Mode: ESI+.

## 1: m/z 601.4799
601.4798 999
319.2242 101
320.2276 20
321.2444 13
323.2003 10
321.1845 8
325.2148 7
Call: Ion C36H66NaO5+, likely [M+Na]+ of C36H66O5; structure open. This scan alone may not settle the call. (p = 0.72). RT 6.7 min.
Ranked candidates for C36H66O5 [M+Na]+: CCCCCCC(O)CC=CCCCCCCCC(=O)OC(=O)CCCCCCCC=CCC(O)CCCCCC (0.13); CCCCCCC(CC=CCCCCCCCC(=O)O)OC(CC=CCCCCCCCC(=O)O)CCCCCC (0.05); C1CCCCCCCC(OC2CCCCCCCCCCCCCCCC3OC3O2)OC2OC2CCCCCCC1 (0.04); 12-[(12R)-12-hydroxyoctadec-9-enoyl]oxyoctadec-2-enoic acid, CCCCCCC(O)CC=CCCCCCCCC(=O)OC(CCCCCC)CCCCCCCCC=CC(=O)O (0.03); other (0.75)

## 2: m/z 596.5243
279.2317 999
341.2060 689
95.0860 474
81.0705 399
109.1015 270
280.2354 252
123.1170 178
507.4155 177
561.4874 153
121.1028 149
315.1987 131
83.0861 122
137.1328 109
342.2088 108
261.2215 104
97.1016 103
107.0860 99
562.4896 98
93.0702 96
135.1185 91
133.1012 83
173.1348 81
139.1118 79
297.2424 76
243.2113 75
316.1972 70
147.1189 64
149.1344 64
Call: Losses from the precursor: H2O + NH3 to 561.4874. Ion C36H70NO5+, likely [M+NH4]+ of C36H66O5; structure open. (p = 0.76). RT 6.7 min.

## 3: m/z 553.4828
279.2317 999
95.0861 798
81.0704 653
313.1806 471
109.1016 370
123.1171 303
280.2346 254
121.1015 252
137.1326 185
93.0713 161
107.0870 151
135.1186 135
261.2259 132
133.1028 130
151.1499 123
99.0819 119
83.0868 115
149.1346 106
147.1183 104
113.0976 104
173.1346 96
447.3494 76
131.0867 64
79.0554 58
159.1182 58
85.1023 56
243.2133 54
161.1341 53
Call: Ion formula probably C34H65O5+. This ion alone may not settle the call. (p = 0.83). RT 6.7 min.

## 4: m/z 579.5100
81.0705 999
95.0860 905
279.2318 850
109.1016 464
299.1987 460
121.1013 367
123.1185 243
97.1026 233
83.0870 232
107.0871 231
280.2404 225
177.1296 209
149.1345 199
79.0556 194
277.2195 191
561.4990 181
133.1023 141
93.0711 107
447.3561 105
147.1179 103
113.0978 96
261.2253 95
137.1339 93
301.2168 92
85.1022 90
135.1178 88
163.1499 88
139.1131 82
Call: Fragments with one fitting formula: 135.1178 C10H15+, 121.1013 C9H13+, 109.1016 C8H13+, 95.0860 C7H11+, 81.0705 C6H9+. RT 6.7 min.

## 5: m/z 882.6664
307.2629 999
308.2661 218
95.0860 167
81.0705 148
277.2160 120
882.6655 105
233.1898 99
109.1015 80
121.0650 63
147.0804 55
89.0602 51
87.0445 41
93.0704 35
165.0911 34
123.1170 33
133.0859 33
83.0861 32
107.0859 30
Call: Fragments with one fitting formula: 121.0650 C8H9O+, 109.1015 C8H13+, 95.0860 C7H11+, 89.0602 C4H9O2+, 81.0705 C6H9+. RT 6.7 min.

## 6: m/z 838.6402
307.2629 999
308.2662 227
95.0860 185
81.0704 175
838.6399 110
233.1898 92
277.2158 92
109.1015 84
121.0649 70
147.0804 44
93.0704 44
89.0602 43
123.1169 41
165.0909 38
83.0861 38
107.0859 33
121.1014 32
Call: Tentatively the lipid HexCer 40:1;O4 (C46H89NO10, [M+Na]+). This ion alone may not settle the call. (p = 0.52). RT 6.7 min.

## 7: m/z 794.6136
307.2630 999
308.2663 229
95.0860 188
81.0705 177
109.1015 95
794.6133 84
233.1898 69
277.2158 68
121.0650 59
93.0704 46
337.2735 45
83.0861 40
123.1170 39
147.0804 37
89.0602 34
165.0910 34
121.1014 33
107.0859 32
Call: Fragments with one fitting formula: 121.0650 C8H9O+, 109.1015 C8H13+, 95.0860 C7H11+, 81.0705 C6H9+. RT 6.8 min.

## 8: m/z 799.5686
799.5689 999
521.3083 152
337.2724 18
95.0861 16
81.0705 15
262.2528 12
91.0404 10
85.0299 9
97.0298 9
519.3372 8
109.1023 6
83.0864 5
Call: Fragments with one fitting formula: 95.0861 C7H11+, 81.0705 C6H9+. RT 6.8 min.

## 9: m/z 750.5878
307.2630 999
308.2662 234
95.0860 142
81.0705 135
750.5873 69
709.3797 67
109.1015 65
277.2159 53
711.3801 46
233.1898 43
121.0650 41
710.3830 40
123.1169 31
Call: Ion formula probably C44H80NO8+. This ion alone may not settle the call. (p = 0.58). RT 6.8 min.

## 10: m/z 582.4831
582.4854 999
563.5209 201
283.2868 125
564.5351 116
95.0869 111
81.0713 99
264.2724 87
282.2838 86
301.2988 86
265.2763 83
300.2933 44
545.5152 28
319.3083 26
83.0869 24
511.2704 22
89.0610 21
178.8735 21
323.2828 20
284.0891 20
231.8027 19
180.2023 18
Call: Ion formula probably C36H65NNaO3+. This ion alone may not settle the call. RT 6.8 min.

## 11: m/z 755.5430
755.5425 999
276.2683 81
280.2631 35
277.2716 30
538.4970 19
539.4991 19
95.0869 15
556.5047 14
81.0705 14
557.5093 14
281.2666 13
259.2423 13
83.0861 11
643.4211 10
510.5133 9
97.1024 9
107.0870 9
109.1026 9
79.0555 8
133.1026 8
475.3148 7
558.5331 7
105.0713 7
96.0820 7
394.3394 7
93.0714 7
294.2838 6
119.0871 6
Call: Fragments with one fitting formula: 83.0861 C6H11+, 81.0705 C6H9+. RT 6.8 min.

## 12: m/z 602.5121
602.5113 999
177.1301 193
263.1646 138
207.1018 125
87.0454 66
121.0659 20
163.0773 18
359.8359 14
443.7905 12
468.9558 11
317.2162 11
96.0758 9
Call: Ion formula C36H69NNaO4+; adduct and structure open. This ion alone may not settle the call. (p = 0.98). RT 6.8 min.

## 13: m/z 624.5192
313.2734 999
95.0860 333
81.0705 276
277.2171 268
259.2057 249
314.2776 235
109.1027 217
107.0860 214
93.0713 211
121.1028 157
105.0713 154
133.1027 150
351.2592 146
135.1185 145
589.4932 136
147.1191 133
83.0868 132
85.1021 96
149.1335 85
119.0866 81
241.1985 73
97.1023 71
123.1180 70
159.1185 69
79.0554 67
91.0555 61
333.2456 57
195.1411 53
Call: Ion formula C37H70NO6+; adduct and structure open. RT 6.8 min.

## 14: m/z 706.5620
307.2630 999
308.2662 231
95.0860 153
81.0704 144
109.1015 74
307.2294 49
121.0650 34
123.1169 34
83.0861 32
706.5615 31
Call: Fragments with one fitting formula: 109.1015 C8H13+, 95.0860 C7H11+, 81.0704 C6H9+. RT 6.8 min.

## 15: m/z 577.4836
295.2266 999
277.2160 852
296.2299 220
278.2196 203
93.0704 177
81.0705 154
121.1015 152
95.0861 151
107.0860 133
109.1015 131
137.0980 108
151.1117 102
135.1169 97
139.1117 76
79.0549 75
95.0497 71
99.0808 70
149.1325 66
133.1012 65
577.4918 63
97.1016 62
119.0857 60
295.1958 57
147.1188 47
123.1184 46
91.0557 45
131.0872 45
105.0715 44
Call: Ion formula probably C36H65O5+. This ion alone may not settle the call. (p = 0.82). RT 6.9 min.

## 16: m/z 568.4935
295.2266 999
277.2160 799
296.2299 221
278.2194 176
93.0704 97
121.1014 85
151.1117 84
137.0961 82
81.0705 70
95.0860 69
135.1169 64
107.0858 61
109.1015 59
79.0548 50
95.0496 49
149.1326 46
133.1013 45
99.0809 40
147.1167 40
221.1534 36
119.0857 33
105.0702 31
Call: Ion C34H66NO5+, likely [M+NH4]+ of C34H62O5; structure open. (p = 0.81). RT 6.9 min.

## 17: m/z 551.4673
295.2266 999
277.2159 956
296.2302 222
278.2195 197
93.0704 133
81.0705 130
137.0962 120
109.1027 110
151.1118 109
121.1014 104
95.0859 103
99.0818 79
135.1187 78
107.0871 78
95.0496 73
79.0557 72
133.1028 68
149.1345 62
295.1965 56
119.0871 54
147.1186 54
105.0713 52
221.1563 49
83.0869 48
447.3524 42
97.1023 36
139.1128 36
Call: Ion formula probably C34H63O5+. (p = 0.52). RT 6.9 min.

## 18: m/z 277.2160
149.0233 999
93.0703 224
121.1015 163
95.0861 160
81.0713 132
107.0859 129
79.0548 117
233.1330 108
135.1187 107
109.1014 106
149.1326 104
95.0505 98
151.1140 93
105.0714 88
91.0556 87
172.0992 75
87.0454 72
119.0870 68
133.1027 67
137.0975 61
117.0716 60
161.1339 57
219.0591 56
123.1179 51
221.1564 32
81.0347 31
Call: Fragments with one fitting formula: 149.1326 C11H17+, 121.1015 C9H13+, 109.1014 C8H13+, 107.0859 C8H11+, 95.0861 C7H11+, 93.0703 C7H9+, 79.0548 C6H7+. RT 6.9 min.

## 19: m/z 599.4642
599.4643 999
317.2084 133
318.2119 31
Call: Ion formula probably C36H64NaO5+. (p = 0.72). RT 6.9 min.

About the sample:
Organism: Zea mays
Mass spectrometer: Q-Exactive
Method: Q-Exactive LC-MS/MS
Title: 3D-Maize I
